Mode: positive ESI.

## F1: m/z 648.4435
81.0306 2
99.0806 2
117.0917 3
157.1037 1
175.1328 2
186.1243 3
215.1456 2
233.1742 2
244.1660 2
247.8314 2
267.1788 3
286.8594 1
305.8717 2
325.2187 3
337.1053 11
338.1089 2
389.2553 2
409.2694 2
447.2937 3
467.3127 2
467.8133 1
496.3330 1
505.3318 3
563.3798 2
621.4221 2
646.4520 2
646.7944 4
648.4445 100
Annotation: By mass alone: 117.0917 C6H13O2+, 99.0806 C6H11O+. No formula scored well. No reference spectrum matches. tR 585 s.

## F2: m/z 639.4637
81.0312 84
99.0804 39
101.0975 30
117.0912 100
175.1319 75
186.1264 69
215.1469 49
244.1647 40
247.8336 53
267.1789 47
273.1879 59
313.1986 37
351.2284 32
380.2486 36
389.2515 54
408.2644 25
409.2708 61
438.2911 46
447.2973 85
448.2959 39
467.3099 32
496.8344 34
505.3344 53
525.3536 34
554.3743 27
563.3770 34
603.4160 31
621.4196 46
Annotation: By mass alone: 117.0912 C6H13O2+, 99.0804 C6H11O+. No formula scored well. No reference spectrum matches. tR 585 s.

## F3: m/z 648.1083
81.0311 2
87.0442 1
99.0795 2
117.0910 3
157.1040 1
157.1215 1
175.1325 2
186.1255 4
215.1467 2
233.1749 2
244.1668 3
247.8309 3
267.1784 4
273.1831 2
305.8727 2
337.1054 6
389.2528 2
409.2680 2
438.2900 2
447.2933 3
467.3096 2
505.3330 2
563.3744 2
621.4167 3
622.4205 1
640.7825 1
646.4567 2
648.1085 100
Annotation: By mass alone: 117.0910 C6H13O2+, 87.0442 C4H7O2+. No formula scored well. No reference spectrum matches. tR 587 s.

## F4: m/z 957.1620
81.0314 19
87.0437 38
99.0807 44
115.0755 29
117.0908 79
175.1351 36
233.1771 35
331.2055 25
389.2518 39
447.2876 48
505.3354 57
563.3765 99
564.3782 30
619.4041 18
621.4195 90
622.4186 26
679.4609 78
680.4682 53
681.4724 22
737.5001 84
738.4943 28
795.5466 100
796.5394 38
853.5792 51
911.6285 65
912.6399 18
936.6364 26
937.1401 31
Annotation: By mass alone: 117.0908 C6H13O2+, 115.0755 C6H11O2+, 99.0807 C6H11O+, 87.0437 C4H7O2+. No formula scored well. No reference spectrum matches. tR 587 s.

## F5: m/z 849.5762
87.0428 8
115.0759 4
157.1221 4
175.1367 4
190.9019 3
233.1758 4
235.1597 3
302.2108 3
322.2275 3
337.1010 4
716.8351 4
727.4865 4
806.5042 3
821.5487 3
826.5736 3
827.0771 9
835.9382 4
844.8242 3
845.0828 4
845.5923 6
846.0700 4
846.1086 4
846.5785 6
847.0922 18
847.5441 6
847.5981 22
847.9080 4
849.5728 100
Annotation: By mass alone: 157.1221 C9H17O2+, 115.0759 C6H11O2+. No formula scored well. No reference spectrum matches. tR 588 s.

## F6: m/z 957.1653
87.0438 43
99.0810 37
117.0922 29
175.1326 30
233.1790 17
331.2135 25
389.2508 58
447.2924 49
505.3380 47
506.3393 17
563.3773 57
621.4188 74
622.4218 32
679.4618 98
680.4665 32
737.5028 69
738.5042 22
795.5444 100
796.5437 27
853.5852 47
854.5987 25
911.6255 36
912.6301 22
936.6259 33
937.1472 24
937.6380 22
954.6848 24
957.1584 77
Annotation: By mass alone: 99.0810 C6H11O+, 87.0438 C4H7O2+. No formula scored well. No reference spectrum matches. tR 588 s.

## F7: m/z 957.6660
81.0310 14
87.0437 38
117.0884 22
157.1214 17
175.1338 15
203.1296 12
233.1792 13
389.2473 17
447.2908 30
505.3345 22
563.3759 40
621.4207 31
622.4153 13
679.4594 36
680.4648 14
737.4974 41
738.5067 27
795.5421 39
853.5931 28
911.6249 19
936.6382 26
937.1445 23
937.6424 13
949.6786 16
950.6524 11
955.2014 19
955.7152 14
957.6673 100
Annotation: Losses from the precursor: C2H6O to 911.6249. By mass alone: 87.0437 C4H7O2+. No formula scored well. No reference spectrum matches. tR 590 s.

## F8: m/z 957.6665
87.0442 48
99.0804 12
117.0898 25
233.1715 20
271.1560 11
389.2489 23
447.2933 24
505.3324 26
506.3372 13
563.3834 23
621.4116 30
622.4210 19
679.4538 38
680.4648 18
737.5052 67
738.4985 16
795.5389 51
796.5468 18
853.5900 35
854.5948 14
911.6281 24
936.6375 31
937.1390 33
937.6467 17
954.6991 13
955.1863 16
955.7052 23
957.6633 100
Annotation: By mass alone: 99.0804 C6H11O+, 87.0442 C4H7O2+. No formula scored well. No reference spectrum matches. tR 591 s.

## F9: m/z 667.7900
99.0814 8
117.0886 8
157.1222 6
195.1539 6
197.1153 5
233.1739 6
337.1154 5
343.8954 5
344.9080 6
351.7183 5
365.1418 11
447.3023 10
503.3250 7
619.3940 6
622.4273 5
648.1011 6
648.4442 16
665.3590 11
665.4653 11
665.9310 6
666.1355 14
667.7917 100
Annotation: Reads as inorganic or metal-containing ion. This scan alone may not settle the call. tR 592 s.

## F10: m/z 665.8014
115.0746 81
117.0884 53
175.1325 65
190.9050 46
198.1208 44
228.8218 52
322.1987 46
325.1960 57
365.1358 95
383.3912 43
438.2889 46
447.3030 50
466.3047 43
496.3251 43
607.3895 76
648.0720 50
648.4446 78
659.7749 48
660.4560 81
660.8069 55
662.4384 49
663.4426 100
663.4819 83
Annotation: Reads as inorganic or metal-containing ion. This scan alone may not settle the call. tR 592 s.

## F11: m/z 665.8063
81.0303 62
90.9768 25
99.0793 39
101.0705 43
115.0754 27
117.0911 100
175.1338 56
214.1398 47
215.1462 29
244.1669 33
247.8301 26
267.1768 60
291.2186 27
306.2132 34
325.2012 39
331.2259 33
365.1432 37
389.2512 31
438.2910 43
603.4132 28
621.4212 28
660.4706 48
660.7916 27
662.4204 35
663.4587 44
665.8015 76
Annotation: Reads as inorganic or metal-containing ion. This scan alone may not settle the call. tR 593 s.

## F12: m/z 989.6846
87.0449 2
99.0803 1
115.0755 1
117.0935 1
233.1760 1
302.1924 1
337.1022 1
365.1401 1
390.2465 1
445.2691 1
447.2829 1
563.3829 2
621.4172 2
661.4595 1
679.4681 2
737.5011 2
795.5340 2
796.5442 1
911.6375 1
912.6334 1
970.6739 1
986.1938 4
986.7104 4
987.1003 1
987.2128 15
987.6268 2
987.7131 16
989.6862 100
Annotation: By mass alone: 115.0755 C6H11O2+, 99.0803 C6H11O+. No formula scored well. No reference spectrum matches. tR 595 s.

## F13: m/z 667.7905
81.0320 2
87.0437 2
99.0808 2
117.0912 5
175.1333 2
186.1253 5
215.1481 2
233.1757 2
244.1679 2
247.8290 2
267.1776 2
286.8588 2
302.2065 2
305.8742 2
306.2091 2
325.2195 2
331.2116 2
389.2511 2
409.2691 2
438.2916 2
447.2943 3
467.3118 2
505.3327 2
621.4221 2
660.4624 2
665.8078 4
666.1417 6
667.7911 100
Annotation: Reads as inorganic or metal-containing ion. This scan alone may not settle the call. tR 597 s.

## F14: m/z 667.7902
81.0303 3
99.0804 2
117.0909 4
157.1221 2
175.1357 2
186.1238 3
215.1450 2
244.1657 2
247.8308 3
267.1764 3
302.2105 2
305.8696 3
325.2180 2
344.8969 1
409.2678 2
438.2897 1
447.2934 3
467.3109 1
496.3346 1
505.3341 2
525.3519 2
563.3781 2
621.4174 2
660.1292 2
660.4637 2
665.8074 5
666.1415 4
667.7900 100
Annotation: Reads as inorganic or metal-containing ion. This scan alone may not settle the call. tR 598 s.

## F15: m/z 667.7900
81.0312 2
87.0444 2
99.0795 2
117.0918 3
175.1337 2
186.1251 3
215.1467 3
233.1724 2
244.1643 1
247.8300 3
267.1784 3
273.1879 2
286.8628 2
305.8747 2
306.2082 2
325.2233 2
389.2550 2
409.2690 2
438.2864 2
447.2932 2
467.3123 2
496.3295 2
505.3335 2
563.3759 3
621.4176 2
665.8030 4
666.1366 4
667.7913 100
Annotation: Reads as inorganic or metal-containing ion. This scan alone may not settle the call. tR 599 s.

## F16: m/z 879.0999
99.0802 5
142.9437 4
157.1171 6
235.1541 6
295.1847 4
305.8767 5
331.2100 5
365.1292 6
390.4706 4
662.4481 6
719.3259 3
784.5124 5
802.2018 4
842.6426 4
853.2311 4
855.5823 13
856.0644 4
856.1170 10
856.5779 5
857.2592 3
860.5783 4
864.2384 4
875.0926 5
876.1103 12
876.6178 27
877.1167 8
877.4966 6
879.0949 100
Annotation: By mass alone: 99.0802 C6H11O+. No formula scored well. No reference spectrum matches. tR 600 s.

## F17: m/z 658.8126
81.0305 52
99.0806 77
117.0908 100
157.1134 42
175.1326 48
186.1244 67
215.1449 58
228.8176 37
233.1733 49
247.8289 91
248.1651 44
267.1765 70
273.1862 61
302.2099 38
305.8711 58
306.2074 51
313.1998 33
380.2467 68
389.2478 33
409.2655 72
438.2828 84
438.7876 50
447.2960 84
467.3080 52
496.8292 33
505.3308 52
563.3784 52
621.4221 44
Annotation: By mass alone: 117.0908 C6H13O2+, 99.0806 C6H11O+. No formula scored well. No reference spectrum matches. tR 600 s.

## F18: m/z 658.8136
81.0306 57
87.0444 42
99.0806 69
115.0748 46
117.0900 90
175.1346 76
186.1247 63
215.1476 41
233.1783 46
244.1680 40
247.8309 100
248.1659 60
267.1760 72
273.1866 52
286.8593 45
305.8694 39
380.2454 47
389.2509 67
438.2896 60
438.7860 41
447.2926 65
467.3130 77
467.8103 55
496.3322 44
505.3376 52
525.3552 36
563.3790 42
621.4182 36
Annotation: By mass alone: 99.0806 C6H11O+, 87.0444 C4H7O2+. No formula scored well. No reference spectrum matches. tR 601 s.

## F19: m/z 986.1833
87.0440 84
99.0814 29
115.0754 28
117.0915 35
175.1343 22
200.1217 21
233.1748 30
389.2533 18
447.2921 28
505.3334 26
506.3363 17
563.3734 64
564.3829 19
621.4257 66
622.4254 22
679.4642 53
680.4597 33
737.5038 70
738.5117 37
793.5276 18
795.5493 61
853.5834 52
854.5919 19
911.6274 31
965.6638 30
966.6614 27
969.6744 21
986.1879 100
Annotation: By mass alone: 117.0915 C6H13O2+, 115.0754 C6H11O2+, 87.0440 C4H7O2+. No formula scored well. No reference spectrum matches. tR 601 s.

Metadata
Sample origin: Homo sapiens
Instrument: maXis
Preparation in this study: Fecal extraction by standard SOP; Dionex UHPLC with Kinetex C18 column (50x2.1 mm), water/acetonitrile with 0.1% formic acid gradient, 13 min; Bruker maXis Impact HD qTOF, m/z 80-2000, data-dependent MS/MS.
Sample metadata: material: feces
Project: Danone fermentation study
MassIVE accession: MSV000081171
